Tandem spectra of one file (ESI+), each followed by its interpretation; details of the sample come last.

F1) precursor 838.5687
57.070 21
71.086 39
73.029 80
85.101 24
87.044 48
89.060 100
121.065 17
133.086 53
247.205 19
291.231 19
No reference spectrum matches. No confident formula. Small ions: 121.065 C8H9O+, 89.060 C4H9O2+, 87.044 C4H7O2+, 85.101 C6H13+, 73.029 C3H5O2+, 71.086 C5H11+, 57.070 C4H9+. Commonly read as 89.060 (polyethylene glycol unit), though other structures fit. Observed at 425 s.

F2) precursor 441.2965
85.998 1
87.879 1
89.059 2
109.100 1
171.005 2
189.015 2 C8H6NaO4+
315.156 12 C17H24NaO4+ (C9H18 lost)
441.297 100 C26H42NaO4+ precursor
Tentatively Diisononyl phthalate, CC(C)CCCCCCOC(=O)c1ccccc1C(=O)OCCCCCCC(C)C or a related isomer (C26H42O4, [M+Na]+). Class: Benzene and substituted derivatives. (p = 0.62). Observed at 545 s.
Chance of each structure for C26H42O4 [M+Na]+: Diisononyl phthalate, CC(C)CCCCCCOC(=O)c1ccccc1C(=O)OCCCCCCC(C)C 62%; Bis(3,5,5-trimethylhexyl) phthalate, CC(CCOC(=O)c1ccccc1C(=O)OCCC(C)CC(C)(C)C)CC(C)(C)C 9%; Dinonyl phthalate, CCCCCCCCCOC(=O)c1ccccc1C(=O)OCCCCCCCCC 5%; Di(2,6-dimethyl-4-heptyl) phthalate, CC(C)CC(CC(C)C)OC(=O)c1ccccc1C(=O)OC(CC(C)C)CC(C)C 4%; other 20%

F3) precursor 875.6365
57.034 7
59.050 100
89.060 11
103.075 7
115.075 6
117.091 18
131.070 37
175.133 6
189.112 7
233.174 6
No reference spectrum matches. No confident formula. Small ions: 131.070 C6H11O3+, 117.091 C6H13O2+, 115.075 C6H11O2+, 103.075 C5H11O2+, 89.060 C4H9O2+, 59.050 C3H7O+, 57.034 C3H5O+. Observed at 548 s.

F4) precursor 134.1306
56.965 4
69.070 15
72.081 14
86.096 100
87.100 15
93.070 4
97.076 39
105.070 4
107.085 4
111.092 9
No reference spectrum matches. No confident formula. Small ions: 86.096 C5H12N+, 72.081 C4H10N+. Commonly read as 86.096 (leucine or isoleucine immonium), though other structures fit. Observed at 266 s.

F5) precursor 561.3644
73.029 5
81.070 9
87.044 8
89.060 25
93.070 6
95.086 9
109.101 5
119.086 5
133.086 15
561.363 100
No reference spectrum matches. Candidate ion formulas, none certain: C30H49N4O6+ (score 0.10, explains 100%). Small ions: 119.086 C9H11+, 109.101 C8H13+, 95.086 C7H11+, 93.070 C7H9+, 89.060 C4H9O2+, 87.044 C4H7O2+, 81.070 C6H9+, 73.029 C3H5O2+. Commonly read as 89.060 (polyethylene glycol unit), though other structures fit. Observed at 301 s.

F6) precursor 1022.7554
57.034 9 C3H5O+
59.050 100 C3H7O+
87.044 8 C4H7O2+
89.060 11 C4H9O2+
105.070 4
115.075 7 C6H11O2+
117.091 32 C6H13O2+
133.086 6
175.133 10 C9H19O3+
447.345 5 C28H47O4+
[M+NH4]+ of C51H104O18; best candidate, uncertain: CC(O)COC(C)COC(C)COC(C)COC(C)COC(C)COC(C)COC(C)COC(C)COC(C)COC(C)COC(C)COC(C)COC(C)COC(C)COC(C)COC(C)CO. (p = 0.65). Observed at 426 s.
Chance of each structure for C51H104O18 [M+NH4]+: CC(O)COC(C)COC(C)COC(C)COC(C)COC(C)COC(C)COC(C)COC(C)COC(C)COC(C)COC(C)COC(C)COC(C)COC(C)COC(C)COC(C)CO 65%; other 35%

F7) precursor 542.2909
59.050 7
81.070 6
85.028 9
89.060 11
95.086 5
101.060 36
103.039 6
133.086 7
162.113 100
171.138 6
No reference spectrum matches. Candidate ion formulas, none certain: C34H40NO5+ (score 0.20, explains 93%). Small ions: 171.138 C10H19O2+, 162.113 C7H16NO3+, 103.039 C4H7O3+, 101.060 C5H9O2+, 95.086 C7H11+, 89.060 C4H9O2+, 85.028 C4H5O2+, 81.070 C6H9+, 59.050 C3H7O+. Observed at 322 s.

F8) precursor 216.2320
55.055 4 C4H7+ (C9H23NO lost)
57.070 5 C4H9+ (C9H21NO lost)
69.070 12 C5H9+ (C8H21NO lost)
83.086 7 C6H11+ (C7H19NO lost)
97.101 6 C7H13+ (C6H17NO lost)
111.117 3
198.222 100 C13H28N+ (H2O lost)
199.225 5
216.232 16 C13H30NO+ precursor
A weak lead: SPB 13:0;O, C13H29NO, [M+H]+. (p = 0.58). Observed at 312 s.

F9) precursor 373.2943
67.055 52 C5H7+
81.070 85 C6H9+
95.086 100 C7H11+
107.085 33 C8H11+
109.101 66 C8H13+
121.101 48 C9H13+
123.117 33 C9H15+
135.117 31 C10H15+
245.226 75 C18H29+ (C3H12O5 lost)
263.237 60 C18H31O+ (C3H10O4 lost)
A weak lead: MG 18:1;O, C21H40O5, [M+H]+. (p = 0.65). Observed at 362 s.

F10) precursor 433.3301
57.070 46 C4H9+
71.086 100 C5H11+
85.101 76 C6H13+
89.060 52
133.086 31
149.023 82 C8H5O3+
167.034 4
177.112 10
415.254 4
416.256 3
Ion C27H45O4+, likely [M+H]+ of C27H44O4; structure open. Class: Benzene and substituted derivatives. (p = 0.89). Observed at 556 s.
Chance of each structure for C27H44O4 [M+H]+: CC(C)CCCCCCCOC(=O)c1ccccc1C(=O)OCCCCCCC(C)C 14%; 2-O-decyl 1-O-nonyl benzene-1,2-dicarboxylate, CCCCCCCCCCOC(=O)c1ccccc1C(=O)OCCCCCCCCC 9%; other 77%

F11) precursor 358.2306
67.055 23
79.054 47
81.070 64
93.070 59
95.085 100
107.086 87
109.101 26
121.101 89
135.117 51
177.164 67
Ion C19H33O6+, likely [M+H]+ of C19H32O6; structure open. What was isolated is the M+1 isotope of that ion. (p = 0.76). Observed at 361 s.

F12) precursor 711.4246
57.070 14 C4H9+
67.055 13 C5H7+
71.086 24 C5H11+
73.029 17 C3H5O2+
85.101 12 C6H13+
87.044 43 C4H7O2+
89.060 100 C4H9O2+
133.086 49
177.112 16 C8H17O4+
325.273 13 C20H37O3+
Ion C36H64NaO12+, likely [M+Na]+ of C36H64O12; structure open. Another ion of the same compound would help confirm this. (p = 0.73). Observed at 428 s.

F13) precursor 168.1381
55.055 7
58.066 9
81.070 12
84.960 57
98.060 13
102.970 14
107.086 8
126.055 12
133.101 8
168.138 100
Ion formula probably C10H18NO+. Observed at 323 s.

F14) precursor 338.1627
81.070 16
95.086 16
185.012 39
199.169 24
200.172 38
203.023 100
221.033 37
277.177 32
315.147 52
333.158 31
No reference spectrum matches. No confident formula. Small ions: 95.086 C7H11+, 81.070 C6H9+. Observed at 354 s.

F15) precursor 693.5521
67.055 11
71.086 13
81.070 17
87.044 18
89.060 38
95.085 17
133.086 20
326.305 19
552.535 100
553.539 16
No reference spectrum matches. No confident formula. Mass differences fit C2H8NO4P to 552.535. Small ions: 95.085 C7H11+, 89.060 C4H9O2+, 87.044 C4H7O2+, 81.070 C6H9+, 71.086 C5H11+, 67.055 C5H7+. Commonly read as 89.060 (polyethylene glycol unit), though other structures fit. Observed at 439 s.

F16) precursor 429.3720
57.070 18 C4H9+
71.086 5 C5H11+
76.004 5
107.082 5
163.112 20 C11H15O+
165.091 100 C10H13O2+
192.867 5
205.124 6
225.066 6
298.991 6
Ion formula probably C29H49O2+. Class: Prenol lipids. (p = 0.81). Observed at 569 s.
Chance of each structure: Cc1c(C)c2c(c(C)c1O)CCC(C)(C=CCC(C)CCCC(C)CCCC(C)C)O2 as [M+H]+ 20%; 13-hydroxy-alpha-tocopherol, Cc1c(C)c2c(c(C)c1O)CCC(C)(CCCC(C)CCCC(C)CCCC(C)CO)O2 as [M+H-H2O]+ 4%; Cc1c(C)c2c(c(C)c1O)CCC(C)(CCCC(C)CCCC(C)CCCC(C)(C)O)O2 as [M+H-H2O]+ 3%; Cc1c(C)c2c(c(C)c1O)CCC(C)(CCCC(C)CCCC(C)CCC1CC1C)O2 as [M+H]+ 3%; other 70%

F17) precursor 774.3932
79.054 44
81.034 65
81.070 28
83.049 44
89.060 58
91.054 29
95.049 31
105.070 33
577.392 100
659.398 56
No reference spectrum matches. No confident formula. Small ions: 105.070 C8H9+, 95.049 C6H7O+, 91.054 C7H7+, 89.060 C4H9O2+, 83.049 C5H7O+, 81.070 C6H9+, 81.034 C5H5O+, 79.054 C6H7+. Commonly read as 91.054 (benzyl or tropylium), 89.060 (polyethylene glycol unit), though other structures fit. Observed at 320 s.

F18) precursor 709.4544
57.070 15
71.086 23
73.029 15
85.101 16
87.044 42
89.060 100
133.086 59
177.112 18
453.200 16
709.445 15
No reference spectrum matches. Candidate ion formulas, none certain: C39H65O11+ (score 0.12, explains 95%). Small ions: 89.060 C4H9O2+, 87.044 C4H7O2+, 85.101 C6H13+, 73.029 C3H5O2+, 71.086 C5H11+, 57.070 C4H9+. Commonly read as 89.060 (polyethylene glycol unit), though other structures fit. Observed at 437 s.

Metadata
Sample origin: Homo sapiens
Instrument: Q Exactive
Study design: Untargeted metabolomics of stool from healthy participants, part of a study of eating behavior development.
Clinical group: healthy
Material: stool
Method: C18 RP-UHPLC, Q Exactive, positive mode
Extract: ethanol-water (9:1)
Study: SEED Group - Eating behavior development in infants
